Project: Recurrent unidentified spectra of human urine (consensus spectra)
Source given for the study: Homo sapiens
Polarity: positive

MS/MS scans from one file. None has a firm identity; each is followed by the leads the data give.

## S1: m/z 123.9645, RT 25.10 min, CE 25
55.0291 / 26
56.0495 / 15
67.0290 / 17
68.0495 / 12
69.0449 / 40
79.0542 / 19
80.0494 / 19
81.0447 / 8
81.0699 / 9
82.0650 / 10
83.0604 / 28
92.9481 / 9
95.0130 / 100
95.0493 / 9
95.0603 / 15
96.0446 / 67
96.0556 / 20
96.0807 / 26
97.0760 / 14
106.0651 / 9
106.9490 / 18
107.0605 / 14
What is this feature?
No formula scored well. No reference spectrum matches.

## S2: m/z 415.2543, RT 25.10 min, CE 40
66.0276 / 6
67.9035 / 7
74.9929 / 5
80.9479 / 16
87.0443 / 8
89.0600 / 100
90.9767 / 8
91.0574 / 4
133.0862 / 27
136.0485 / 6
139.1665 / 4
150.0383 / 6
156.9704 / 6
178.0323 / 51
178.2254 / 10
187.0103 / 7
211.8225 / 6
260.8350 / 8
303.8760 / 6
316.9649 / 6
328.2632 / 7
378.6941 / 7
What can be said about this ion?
Tentatively Nonaethylene glycol, OCCOCCOCCOCCOCCOCCOCCOCCOCCO or a related isomer (C18H38O10, [M+H]+). This ion alone may not settle the call.
Fragment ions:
87.0443 C4H7O2+
89.0600 C4H9O2+
133.0862 C6H13O3+

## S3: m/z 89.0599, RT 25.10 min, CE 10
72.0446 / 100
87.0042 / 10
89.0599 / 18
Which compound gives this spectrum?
Ion formula C4H9O2+; adduct and structure open. Possibly formed in the source. Much of the strong signal is not assigned to this ion.

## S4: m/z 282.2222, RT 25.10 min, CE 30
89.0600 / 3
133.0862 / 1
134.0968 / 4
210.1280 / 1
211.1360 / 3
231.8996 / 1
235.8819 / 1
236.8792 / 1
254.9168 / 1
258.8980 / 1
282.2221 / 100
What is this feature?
By mass alone: 134.0968 C9H12N+. No formula scored well. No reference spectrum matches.

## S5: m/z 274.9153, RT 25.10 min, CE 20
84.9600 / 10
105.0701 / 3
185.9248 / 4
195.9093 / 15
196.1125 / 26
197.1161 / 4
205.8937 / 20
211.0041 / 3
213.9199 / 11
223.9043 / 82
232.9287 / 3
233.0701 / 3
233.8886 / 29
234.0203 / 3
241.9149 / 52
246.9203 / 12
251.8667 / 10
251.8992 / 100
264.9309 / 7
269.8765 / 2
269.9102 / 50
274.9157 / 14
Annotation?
Reads as inorganic or metal-containing ion.

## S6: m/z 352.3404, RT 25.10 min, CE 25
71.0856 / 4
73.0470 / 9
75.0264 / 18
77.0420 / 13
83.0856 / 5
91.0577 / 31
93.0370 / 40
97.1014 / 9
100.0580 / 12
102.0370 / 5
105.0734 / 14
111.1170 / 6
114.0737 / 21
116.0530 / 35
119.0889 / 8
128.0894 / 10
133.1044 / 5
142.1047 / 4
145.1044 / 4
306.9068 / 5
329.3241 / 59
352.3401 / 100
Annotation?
By mass alone: 111.1170 C8H15+, 97.1014 C7H13+, 83.0856 C6H11+, 71.0856 C5H11+. No formula scored well. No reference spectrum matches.

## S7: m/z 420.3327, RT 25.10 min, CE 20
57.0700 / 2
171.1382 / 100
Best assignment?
Ion formula C22H46NO6+; adduct and structure open.
Fragment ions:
171.1382 C10H19O2+

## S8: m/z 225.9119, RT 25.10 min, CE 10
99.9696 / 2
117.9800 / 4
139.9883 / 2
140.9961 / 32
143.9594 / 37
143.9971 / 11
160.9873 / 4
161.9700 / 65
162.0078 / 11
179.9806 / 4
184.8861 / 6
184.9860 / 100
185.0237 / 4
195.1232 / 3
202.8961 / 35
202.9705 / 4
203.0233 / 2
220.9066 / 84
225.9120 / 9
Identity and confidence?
Reads as inorganic or metal-containing ion.

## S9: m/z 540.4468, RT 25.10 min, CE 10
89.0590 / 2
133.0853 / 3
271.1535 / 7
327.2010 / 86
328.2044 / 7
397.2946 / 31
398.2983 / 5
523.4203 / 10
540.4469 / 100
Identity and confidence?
Tentatively CCCCCCCCCCCCCCOCCOCCOCCOCCOCCOCCOCCO or a related isomer (C28H58O8, [M+NH4]+). A better scan would help confirm this.
Possible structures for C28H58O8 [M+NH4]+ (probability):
CCCCCCCCCCCCCCOCCOCCOCCOCCOCCOCCOCCO, p=15%
CCCCCCCCCCCCOCC(C)OCC(C)OCCOCCOCCOCCOCCO, p=5%
none of these, p=80%
Fragment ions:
271.1535 C14H23O5+
327.2010 C14H31O8+
523.4203 C28H59O8+ loss of NH3
540.4469 precursor

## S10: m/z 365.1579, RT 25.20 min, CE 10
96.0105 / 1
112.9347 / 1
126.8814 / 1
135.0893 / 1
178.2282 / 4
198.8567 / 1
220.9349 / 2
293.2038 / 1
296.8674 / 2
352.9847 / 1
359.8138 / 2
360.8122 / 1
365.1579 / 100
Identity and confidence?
Ion formula C14H30KO8+; adduct and structure open. This ion alone may not settle the call.

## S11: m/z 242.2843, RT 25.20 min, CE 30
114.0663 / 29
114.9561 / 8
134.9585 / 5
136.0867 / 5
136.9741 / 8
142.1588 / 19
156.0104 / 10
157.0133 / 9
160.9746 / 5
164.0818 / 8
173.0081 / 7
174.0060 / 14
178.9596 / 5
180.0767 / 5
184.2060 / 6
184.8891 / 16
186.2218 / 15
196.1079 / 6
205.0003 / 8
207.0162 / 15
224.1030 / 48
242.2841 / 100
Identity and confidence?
Tentative composition C16H36N+.

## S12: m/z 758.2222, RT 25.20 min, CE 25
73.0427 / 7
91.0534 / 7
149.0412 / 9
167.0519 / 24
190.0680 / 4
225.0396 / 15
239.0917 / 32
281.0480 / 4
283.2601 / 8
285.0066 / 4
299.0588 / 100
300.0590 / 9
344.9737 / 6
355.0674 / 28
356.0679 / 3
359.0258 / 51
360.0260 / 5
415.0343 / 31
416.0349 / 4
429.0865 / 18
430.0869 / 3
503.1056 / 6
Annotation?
Reads as siloxane background ion.

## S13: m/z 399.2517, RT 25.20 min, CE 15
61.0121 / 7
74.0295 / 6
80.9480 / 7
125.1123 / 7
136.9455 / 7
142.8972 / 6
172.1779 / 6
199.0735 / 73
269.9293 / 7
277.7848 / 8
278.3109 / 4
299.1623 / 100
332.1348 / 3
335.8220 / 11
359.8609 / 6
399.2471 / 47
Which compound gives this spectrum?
Tentatively Tri(butoxyethyl)phosphate, CCCCOCCOP(=O)(OCCOCCCC)OCCOCCCC or a related isomer (C18H39O7P, [M+H]+). Class: Organic phosphoric acids and derivatives.
Possible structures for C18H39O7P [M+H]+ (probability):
Tri(butoxyethyl)phosphate, CCCCOCCOP(=O)(OCCOCCCC)OCCOCCCC, p=55%
none of these, p=45%
Fragment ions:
199.0735 C6H16O5P+
299.1623 C12H28O6P+ loss of C6H12O
399.2471 precursor

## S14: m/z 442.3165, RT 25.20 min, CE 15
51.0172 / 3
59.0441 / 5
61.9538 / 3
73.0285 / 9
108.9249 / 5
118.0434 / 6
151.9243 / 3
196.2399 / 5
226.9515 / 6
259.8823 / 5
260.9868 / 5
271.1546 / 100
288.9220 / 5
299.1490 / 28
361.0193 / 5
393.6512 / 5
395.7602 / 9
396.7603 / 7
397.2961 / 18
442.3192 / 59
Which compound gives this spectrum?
Losses from the precursor: CH3NO to 397.2961. By mass alone: 73.0285 C3H5O2+. Candidate ion formulas, none certain: C24H44NO6+, score 0.35. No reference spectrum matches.

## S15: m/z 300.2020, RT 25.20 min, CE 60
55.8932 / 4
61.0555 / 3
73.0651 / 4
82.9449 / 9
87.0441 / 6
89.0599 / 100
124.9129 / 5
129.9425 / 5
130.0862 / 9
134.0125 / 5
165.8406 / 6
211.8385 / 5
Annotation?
Tentatively Hexaethylene glycol, OCCOCCOCCOCCOCCOCCO or a related isomer (C12H26O7, [M+NH4]+).
Possible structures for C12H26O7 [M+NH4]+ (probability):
Hexaethylene glycol, OCCOCCOCCOCCOCCOCCO, p=44%
CC(OCCOCCO)OC(C)OCCOCCO, p=4%
none of these, p=52%
Fragment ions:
87.0441 C4H7O2+
89.0599 C4H9O2+

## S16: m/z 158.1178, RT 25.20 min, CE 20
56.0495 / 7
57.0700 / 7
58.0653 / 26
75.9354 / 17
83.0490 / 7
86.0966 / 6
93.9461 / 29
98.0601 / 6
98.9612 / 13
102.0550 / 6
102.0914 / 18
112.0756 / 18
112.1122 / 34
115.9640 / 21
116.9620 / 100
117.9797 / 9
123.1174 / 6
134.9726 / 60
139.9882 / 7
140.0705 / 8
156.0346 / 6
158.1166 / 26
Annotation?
Tentative composition C8H16NO2+.

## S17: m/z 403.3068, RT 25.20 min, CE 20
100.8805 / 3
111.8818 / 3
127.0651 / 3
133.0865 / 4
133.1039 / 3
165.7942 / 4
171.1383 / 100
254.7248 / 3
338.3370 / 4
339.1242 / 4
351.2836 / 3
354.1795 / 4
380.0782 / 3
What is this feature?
Tentative composition C22H43O6+. This ion alone may not settle the call.
Fragment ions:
171.1383 C10H19O2+

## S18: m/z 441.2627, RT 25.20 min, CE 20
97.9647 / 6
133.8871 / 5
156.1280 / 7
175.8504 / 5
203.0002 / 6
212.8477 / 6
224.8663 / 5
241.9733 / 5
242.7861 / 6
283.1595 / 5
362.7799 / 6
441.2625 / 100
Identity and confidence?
Tentative composition C22H42KO6+. This ion alone may not settle the call.

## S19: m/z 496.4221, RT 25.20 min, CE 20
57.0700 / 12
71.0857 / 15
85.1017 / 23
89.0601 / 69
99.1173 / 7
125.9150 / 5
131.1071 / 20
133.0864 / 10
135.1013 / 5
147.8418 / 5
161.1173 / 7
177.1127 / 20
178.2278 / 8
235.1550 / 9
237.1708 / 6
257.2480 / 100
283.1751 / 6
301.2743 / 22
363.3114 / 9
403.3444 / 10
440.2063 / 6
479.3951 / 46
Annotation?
Losses from the precursor: NH3 to 479.3951. By mass alone: 161.1173 C8H17O3+, 133.0864 C6H13O3+, 131.1071 C7H15O2+, 99.1173 C7H15+, 89.0601 C4H9O2+, 85.1017 C6H13+, 71.0857 C5H11+, 57.0700 C4H9+. No formula scored well. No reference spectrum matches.

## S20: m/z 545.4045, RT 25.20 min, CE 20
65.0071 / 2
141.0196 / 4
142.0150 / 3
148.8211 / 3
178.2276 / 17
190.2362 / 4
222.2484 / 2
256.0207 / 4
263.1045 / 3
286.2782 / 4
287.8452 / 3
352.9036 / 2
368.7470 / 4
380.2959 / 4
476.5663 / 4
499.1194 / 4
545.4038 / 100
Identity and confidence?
Ion formula C28H58NaO8+; adduct and structure open. This ion alone may not settle the call.

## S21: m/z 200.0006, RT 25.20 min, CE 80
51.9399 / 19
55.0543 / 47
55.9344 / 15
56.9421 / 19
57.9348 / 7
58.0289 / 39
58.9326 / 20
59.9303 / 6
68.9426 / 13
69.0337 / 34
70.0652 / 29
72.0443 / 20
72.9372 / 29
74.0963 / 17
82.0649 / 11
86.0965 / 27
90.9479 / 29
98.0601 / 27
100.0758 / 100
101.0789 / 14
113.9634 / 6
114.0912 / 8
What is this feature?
Reads as iron adduct ion (FeC6H10NO3+).

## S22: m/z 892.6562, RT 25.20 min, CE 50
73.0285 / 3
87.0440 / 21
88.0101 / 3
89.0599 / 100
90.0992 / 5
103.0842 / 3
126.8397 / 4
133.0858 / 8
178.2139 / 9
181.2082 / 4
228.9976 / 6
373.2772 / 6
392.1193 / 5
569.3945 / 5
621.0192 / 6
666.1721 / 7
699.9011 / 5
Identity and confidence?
By mass alone: 133.0858 C6H13O3+, 89.0599 C4H9O2+, 87.0440 C4H7O2+. No formula scored well. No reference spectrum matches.
